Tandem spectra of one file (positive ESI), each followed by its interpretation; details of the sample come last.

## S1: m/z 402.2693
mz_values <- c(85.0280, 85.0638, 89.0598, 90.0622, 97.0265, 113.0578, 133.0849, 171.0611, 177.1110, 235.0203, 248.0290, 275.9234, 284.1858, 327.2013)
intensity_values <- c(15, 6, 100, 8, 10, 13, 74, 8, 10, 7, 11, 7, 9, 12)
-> C17H40NO9+; most likely C17H36O9 as [M+NH4]+. No structure assigned. Likely class: Organooxygen compounds. This scan alone may not settle the call. Observed at 661 s.
Peaks: 327.2013 C14H31O8+ (C3H9NO lost); 284.1858 C15H26NO4+; 177.1110 C8H17O4+; 133.0849 C6H13O3+; 89.0598 C4H9O2+; 85.0638 C5H9O+; 85.0280 C4H5O2+
Possible structures for C17H36O9 [M+NH4]+ (probability): 21% COCCOCCOCCOCCOCCOCCOCCOCCO; 5% OCCOCCOCCOCCCOCCOCCOCCOCCO (in silico); 3% OCCOCCOCCCOCCOCCOCCOCCOCCO (in silico); 71% none of these

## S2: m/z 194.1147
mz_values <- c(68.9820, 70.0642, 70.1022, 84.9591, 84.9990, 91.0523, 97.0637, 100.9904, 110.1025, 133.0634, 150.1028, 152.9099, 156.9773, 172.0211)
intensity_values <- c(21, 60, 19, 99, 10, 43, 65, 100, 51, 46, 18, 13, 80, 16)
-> By mass alone: 70.0642 C4H8N+. Possible markers: 70.0642 (proline immonium). No confident formula. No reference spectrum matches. Observed at 665 s.

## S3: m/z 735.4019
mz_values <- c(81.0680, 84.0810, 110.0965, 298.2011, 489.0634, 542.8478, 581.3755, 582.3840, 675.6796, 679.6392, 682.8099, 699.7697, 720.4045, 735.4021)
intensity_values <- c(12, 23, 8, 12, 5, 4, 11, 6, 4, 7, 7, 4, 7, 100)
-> By mass alone: 110.0965 C7H12N+, 84.0810 C5H10N+. Possible markers: 84.0810 (lysine or pipecolate immonium). No confident formula. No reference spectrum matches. Observed at 671 s.

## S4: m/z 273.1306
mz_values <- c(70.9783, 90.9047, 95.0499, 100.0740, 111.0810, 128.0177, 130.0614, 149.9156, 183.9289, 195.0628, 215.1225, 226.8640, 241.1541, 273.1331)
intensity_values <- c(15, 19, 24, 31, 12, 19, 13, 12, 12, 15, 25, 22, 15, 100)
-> By mass alone: 111.0810 C7H11O+. No confident formula. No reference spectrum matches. Observed at 677 s.

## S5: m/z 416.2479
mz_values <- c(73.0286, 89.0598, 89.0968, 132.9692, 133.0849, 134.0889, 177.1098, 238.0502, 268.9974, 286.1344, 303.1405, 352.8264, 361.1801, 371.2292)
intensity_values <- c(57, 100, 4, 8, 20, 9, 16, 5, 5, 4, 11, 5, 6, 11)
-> [M+NH4]+ of C17H34O10; best candidate, uncertain: O=C(O)CCOCCOCCOCCOCCOCCOCCOCCO. This scan alone may not settle the call. Observed at 679 s.
Peaks: 133.0849 C6H13O3+; 89.0968 C5H13O+; 89.0598 C4H9O2+; 73.0286 C3H5O2+
Possible structures for C17H34O10 [M+NH4]+ (probability): 62% O=C(O)CCOCCOCCOCCOCCOCCOCCOCCO; 38% none of these

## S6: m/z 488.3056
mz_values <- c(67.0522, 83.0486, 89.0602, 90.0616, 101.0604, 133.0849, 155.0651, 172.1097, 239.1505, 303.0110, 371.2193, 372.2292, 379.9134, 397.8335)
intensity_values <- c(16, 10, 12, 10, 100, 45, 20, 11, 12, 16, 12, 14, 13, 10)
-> Tentative composition C21H46NO11+. Observed at 680 s.
Peaks: 239.1505 C13H21NO3+•; 133.0849 C6H13O3+; 101.0604 C5H9O2+; 89.0602 C4H9O2+; 83.0486 C5H7O+
Possible structures for C21H42O11 [M+NH4]+ (probability): 29% COCC(OC)C(OC)C(OC1OC(COC)C(OC)C(OC)C1OC)C(COC)OC; 11% COCC(OC)C(OC)C(OC)C(COC1OC(COC)C(OC)C(OC)C1OC)OC; 6% COCC(OC)C(OC)C(OC1OC(CCO)C(OC)C(OC)C1OC)C(CCO)OC; 6% CCOC(=O)CCOCCOCCOCCOCCOCCOCCOCCOCCO; 48% none of these

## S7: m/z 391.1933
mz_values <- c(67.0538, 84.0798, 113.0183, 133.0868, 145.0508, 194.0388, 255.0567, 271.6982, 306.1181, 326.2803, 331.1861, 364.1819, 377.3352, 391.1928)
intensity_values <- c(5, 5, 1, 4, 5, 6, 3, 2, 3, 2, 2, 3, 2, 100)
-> Precursor loses HCN to 364.1819. By mass alone: 84.0798 C5H10N+, 67.0538 C5H7+. Possible markers: 84.0798 (lysine or pipecolate immonium). No confident formula. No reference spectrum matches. Observed at 685 s.

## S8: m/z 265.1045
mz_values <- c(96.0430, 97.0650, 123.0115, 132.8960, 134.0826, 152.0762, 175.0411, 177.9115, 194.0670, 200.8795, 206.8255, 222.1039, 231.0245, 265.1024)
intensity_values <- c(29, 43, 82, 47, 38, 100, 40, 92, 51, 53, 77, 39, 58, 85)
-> By mass alone: 97.0650 C6H9O+. No confident formula. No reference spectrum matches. Observed at 687 s.

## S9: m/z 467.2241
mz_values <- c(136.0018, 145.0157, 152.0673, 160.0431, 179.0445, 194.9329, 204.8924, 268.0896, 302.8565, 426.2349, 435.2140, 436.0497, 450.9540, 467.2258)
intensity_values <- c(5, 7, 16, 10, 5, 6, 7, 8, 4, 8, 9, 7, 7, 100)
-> Composition C19H40KO10+; not identified further. Another ion of the same compound would help confirm this. Observed at 688 s.

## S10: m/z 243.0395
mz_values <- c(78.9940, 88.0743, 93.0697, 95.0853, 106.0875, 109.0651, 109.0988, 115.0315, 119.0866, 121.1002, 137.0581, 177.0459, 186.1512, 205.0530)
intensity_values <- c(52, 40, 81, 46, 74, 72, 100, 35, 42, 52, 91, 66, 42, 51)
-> No confident formula. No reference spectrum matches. Observed at 704 s.

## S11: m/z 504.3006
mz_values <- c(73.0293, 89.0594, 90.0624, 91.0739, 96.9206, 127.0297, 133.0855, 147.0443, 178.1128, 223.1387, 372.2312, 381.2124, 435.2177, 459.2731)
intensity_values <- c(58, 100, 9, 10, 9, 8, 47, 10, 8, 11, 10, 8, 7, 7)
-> By mass alone: 89.0594 C4H9O2+. Possible markers: 89.0594 (polyethylene glycol unit). No confident formula. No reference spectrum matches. Observed at 720 s.

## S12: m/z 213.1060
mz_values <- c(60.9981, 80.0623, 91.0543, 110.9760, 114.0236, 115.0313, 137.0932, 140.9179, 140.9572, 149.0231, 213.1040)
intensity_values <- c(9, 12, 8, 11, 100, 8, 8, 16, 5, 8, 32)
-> By mass alone: 91.0543 C7H7+. Ranked ion formulas (unconfirmed): C10H17N2OS+ (score 0.25, explains 53%). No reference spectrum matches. Observed at 723 s.

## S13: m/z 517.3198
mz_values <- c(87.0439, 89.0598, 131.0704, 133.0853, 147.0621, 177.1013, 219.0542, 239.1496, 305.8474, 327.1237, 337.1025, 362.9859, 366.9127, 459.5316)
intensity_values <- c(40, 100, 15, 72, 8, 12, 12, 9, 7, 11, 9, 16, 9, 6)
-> Tentative composition C23H49O12+. Another ion of the same compound would help confirm this. Observed at 726 s.
Peaks: 239.1496 C10H23O6+; 133.0853 C6H13O3+; 131.0704 C6H11O3+; 89.0598 C4H9O2+; 87.0439 C4H7O2+

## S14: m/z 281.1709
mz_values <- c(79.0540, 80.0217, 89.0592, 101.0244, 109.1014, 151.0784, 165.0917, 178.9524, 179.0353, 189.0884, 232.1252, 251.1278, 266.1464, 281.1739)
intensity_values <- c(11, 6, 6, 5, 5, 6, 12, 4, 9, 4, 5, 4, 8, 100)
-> By mass alone: 109.1014 C8H13+, 89.0592 C4H9O2+, 79.0540 C6H7+. Possible markers: 89.0592 (polyethylene glycol unit). No confident formula. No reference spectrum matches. Observed at 728 s.

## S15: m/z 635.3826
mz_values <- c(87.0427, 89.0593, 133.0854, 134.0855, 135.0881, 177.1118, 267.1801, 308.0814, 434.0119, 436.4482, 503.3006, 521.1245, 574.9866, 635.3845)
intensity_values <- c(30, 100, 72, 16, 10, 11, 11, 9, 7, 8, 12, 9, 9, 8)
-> Likely HO-PEG14-OH, OCCOCCOCCOCCOCCOCCOCCOCCOCCOCCOCCOCCOCCOCCO (C28H58O15, [M+H]+). This scan alone may not settle the call. Observed at 734 s.
Peaks: 635.3845 C28H59O15+ (precursor); 267.1801 C12H27O6+; 177.1118 C8H17O4+; 133.0854 C6H13O3+; 89.0593 C4H9O2+
Possible structures for C28H58O15 [M+H]+ (probability): 79% HO-PEG14-OH, OCCOCCOCCOCCOCCOCCOCCOCCOCCOCCOCCOCCOCCOCCO; 21% none of these

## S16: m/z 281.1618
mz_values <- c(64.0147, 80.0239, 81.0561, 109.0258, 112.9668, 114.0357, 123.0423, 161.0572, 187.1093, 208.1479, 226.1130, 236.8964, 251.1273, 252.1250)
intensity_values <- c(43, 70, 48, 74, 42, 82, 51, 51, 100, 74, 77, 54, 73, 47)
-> By mass alone: 80.0239 C3H2N3+. No confident formula. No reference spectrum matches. Observed at 737 s.

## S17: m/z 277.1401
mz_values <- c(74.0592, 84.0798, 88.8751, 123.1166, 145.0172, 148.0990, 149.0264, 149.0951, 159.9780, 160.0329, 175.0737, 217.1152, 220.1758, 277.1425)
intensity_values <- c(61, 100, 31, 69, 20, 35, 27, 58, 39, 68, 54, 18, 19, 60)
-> By mass alone: 123.1166 C9H15+, 84.0798 C5H10N+, 74.0592 C3H8NO+. Possible markers: 84.0798 (lysine or pipecolate immonium). No confident formula. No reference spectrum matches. Observed at 739 s.

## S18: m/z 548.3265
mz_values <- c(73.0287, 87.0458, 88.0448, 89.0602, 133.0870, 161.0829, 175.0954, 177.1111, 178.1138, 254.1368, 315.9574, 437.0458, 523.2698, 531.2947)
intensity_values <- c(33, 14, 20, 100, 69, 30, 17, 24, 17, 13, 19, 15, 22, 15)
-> Tentative composition C23H50NO13+. Observed at 742 s.
Peaks: 254.1368 C13H20NO4+; 177.1111 C8H17O4+; 175.0954 C8H15O4+; 161.0829 C10H11NO+•; 89.0602 C4H9O2+; 73.0287 C3H5O2+

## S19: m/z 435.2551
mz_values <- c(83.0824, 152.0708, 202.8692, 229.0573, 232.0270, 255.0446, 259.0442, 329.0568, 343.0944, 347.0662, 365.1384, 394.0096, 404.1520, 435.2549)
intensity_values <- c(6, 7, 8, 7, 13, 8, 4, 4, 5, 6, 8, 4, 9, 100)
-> By mass alone: 152.0708 C8H10NO2+. No confident formula. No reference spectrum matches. Observed at 745 s.

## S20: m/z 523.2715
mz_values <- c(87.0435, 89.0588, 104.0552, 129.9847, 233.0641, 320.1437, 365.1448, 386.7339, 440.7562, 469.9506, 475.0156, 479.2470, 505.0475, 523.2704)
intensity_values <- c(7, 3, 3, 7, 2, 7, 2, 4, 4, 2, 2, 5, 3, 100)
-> By mass alone: 89.0588 C4H9O2+, 87.0435 C4H7O2+. Possible markers: 89.0588 (polyethylene glycol unit). No confident formula. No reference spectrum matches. Observed at 745 s.

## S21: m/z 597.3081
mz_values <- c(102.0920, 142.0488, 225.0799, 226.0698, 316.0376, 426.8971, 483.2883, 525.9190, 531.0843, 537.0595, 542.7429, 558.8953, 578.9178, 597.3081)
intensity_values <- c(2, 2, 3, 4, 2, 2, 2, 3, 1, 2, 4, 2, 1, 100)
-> By mass alone: 142.0488 C6H8NO3+, 102.0920 C5H12NO+. No confident formula. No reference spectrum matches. Observed at 755 s.

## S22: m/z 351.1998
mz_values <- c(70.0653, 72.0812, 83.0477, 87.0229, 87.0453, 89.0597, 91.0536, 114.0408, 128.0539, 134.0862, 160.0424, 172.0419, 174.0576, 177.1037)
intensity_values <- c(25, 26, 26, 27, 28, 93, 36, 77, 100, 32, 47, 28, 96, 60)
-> By mass alone: 91.0536 C7H7+, 89.0597 C4H9O2+, 72.0812 C4H10N+, 70.0653 C4H8N+. Possible markers: 91.0536 (benzyl or tropylium), 89.0597 (polyethylene glycol unit), 70.0653 (proline immonium). No confident formula. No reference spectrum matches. Observed at 756 s.

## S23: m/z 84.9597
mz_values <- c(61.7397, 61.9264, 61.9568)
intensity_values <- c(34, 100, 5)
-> Likely inorganic or metal-containing ion. This scan alone may not settle the call. Observed at 760 s.

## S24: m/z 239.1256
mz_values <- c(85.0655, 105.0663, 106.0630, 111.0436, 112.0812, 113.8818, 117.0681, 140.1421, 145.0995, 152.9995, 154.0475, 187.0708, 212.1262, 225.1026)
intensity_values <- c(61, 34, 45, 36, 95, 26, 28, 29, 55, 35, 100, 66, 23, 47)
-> By mass alone: 85.0655 C5H9O+. No confident formula. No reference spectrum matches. Observed at 769 s.

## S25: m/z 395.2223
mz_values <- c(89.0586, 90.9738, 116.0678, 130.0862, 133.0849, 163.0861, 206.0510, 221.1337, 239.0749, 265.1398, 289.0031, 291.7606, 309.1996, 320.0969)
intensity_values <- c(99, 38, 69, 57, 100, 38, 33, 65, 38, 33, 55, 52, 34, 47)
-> By mass alone: 130.0862 C6H12NO2+, 89.0586 C4H9O2+. Possible markers: 89.0586 (polyethylene glycol unit). No confident formula. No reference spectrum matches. Observed at 771 s.

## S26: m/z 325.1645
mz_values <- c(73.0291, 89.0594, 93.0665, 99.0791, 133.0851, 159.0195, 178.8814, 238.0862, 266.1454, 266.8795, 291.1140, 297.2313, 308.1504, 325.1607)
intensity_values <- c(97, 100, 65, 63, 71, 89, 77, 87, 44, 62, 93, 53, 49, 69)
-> By mass alone: 89.0594 C4H9O2+, 73.0291 C3H5O2+. Possible markers: 89.0594 (polyethylene glycol unit). No confident formula. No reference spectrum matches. Observed at 774 s.

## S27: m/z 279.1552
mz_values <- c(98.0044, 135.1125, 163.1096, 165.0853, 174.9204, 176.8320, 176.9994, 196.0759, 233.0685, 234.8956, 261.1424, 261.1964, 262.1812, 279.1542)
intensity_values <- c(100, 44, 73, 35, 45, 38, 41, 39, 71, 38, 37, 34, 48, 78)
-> By mass alone: 135.1125 C5H15N2O2+. No confident formula. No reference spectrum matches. Observed at 777 s.

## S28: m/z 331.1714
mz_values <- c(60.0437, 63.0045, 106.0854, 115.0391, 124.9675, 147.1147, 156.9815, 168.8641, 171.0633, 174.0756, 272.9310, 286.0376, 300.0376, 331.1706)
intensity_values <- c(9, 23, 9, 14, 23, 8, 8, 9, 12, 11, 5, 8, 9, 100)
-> By mass alone: 115.0391 C5H7O3+, 106.0854 C4H12NO2+, 60.0437 C2H6NO+. No confident formula. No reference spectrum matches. Observed at 783 s.

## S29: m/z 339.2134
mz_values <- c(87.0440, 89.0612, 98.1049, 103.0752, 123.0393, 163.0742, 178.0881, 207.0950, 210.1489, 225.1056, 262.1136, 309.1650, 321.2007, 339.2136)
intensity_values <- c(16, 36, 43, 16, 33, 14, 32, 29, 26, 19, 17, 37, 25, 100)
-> By mass alone: 103.0752 C5H11O2+, 87.0440 C4H7O2+. No confident formula. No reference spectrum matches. Observed at 788 s.

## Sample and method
Organism: Homo sapiens
MS platform: 6540 Q-TOF LC/MS
Material: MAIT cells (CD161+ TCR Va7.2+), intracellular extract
Time: 16 h
Treatment: anti-CD3/CD28 antibodies
Title: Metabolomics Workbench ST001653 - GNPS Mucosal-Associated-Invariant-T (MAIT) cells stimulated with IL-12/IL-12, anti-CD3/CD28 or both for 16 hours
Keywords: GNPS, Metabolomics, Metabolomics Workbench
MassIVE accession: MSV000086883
